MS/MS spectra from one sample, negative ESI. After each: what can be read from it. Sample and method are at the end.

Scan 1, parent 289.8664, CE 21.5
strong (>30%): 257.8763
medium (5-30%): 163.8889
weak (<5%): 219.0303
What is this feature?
Likely inorganic or metal-containing ion. (p = 0.65). RT 29.8 min.

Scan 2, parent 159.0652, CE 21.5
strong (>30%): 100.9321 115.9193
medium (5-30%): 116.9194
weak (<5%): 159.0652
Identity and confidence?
Likely inorganic or metal-containing ion. (p = 0.80) The spectrum may be mixed. RT 29.7 min.

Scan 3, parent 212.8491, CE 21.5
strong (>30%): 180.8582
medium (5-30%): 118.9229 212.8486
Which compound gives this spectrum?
Likely inorganic or metal-containing ion. (p = 0.80). RT 29.8 min.

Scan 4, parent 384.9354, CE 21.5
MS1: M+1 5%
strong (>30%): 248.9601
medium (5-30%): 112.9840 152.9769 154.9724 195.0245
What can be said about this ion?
Likely inorganic or metal-containing ion. (p = 0.80). RT 29.8 min.

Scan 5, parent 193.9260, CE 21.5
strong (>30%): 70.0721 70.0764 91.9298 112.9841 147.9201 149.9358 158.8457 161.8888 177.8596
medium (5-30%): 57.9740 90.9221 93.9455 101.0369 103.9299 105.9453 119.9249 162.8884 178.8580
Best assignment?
Likely inorganic or metal-containing ion. (p = 0.80) The spectrum may be mixed. RT 29.8 min.

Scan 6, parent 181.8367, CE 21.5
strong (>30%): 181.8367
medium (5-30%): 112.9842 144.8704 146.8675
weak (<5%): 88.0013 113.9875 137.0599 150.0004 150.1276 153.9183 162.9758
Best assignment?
Likely inorganic or metal-containing ion. (p = 0.80). RT 29.7 min.

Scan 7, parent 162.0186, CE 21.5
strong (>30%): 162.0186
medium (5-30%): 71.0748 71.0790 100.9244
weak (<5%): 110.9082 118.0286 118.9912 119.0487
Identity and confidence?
Likely inorganic or metal-containing ion. A better scan would help confirm this. (p = 0.78). RT 29.7 min.

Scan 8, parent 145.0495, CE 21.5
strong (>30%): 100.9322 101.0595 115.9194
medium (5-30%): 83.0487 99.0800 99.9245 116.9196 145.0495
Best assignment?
Likely inorganic or metal-containing ion. A better scan would help confirm this. (p = 0.78) The spectrum may be mixed. RT 29.8 min.

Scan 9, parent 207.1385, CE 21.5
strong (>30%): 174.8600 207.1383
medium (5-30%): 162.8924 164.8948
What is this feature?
Likely inorganic or metal-containing ion. (p = 0.80) The spectrum may be mixed. RT 29.8 min.

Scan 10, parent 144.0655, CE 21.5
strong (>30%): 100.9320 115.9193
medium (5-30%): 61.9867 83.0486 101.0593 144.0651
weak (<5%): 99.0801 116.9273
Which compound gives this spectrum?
Likely inorganic or metal-containing ion. (p = 0.80). RT 29.7 min.

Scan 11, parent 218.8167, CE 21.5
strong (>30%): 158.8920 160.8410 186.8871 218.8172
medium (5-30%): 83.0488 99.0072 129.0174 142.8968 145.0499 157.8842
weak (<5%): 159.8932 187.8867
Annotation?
Likely inorganic or metal-containing ion. (p = 0.80) The spectrum may be mixed. RT 29.8 min.

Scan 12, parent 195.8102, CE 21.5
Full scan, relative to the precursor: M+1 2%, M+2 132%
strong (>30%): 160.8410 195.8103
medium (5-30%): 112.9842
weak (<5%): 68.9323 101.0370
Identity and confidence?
Likely inorganic or metal-containing ion. (p = 0.80). RT 29.8 min.

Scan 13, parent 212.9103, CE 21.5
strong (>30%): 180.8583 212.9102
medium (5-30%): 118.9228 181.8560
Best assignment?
Likely inorganic or metal-containing ion. (p = 0.80) The spectrum may be mixed. RT 29.8 min.

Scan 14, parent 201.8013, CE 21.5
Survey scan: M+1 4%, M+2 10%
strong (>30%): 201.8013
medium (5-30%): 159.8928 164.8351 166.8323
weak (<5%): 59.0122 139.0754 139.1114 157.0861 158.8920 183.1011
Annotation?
Likely inorganic or metal-containing ion. (p = 0.80). RT 29.8 min.

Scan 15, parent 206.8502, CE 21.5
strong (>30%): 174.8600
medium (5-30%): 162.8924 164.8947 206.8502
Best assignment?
Likely inorganic or metal-containing ion. (p = 0.80). RT 29.8 min.

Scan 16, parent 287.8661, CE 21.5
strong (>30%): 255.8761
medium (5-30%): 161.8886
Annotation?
Likely inorganic or metal-containing ion. A better scan would help confirm this. (p = 0.78). RT 29.8 min.

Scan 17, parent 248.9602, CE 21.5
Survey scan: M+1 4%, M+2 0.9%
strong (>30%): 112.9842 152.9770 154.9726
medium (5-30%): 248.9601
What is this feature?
Likely inorganic or metal-containing ion. (p = 0.80). RT 29.8 min.

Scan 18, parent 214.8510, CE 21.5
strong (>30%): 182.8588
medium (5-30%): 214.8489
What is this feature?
Likely inorganic or metal-containing ion. A better scan would help confirm this. (p = 0.78) The spectrum may be mixed. RT 29.7 min.

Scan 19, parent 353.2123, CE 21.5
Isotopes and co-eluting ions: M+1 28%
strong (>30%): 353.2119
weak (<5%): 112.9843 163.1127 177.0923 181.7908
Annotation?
Fragments: 177.0923 C11H13O2-, 163.1127 C11H15O-. Tentative composition C23H29O3-. (p = 0.83). RT 29.7 min.
Ranked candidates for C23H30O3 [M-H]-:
  0.26 Cc1cc(C(C)(C)C)cc(Cc2cc(C(C)(C)C)cc(C=O)c2O)c1O
  0.74 none of these

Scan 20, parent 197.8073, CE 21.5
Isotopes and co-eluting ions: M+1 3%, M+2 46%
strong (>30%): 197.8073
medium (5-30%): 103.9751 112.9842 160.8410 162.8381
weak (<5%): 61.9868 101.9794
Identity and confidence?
Likely inorganic or metal-containing ion. (p = 0.80). RT 29.8 min.

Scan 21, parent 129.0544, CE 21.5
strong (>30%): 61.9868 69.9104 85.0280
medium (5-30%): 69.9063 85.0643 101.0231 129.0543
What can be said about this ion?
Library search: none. Formula: undetermined. The spectrum may be mixed. RT 29.8 min.

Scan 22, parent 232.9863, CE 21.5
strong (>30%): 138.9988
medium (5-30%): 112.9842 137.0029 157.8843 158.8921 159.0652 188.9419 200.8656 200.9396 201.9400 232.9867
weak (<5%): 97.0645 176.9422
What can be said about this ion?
Likely inorganic or metal-containing ion. (p = 0.80) The spectrum may be mixed. RT 29.7 min.

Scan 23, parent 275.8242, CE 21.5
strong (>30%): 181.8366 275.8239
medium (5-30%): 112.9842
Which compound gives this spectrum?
Likely inorganic or metal-containing ion. A better scan would help confirm this. (p = 0.78). RT 29.8 min.

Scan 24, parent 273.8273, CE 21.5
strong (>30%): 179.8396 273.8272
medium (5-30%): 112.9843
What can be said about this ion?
Likely inorganic or metal-containing ion. A better scan would help confirm this. (p = 0.78). RT 29.8 min.

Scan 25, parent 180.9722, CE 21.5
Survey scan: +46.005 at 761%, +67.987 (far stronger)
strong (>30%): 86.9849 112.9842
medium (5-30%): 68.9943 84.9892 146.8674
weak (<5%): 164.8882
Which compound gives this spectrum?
Likely inorganic or metal-containing ion. (p = 0.80). RT 29.7 min.

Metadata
Sample origin: Solanum lycopersicum
Mass spectrometer: Thermo Q Exactive Plus Orbitrap
Study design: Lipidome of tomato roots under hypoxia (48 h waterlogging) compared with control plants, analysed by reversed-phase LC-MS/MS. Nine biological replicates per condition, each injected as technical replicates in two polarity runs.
Method: C30 reversed phase, negative mode
Extract: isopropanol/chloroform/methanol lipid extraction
Material: roots
Strain: Moneymaker
Treatment: control (no waterlogging)
Dataset: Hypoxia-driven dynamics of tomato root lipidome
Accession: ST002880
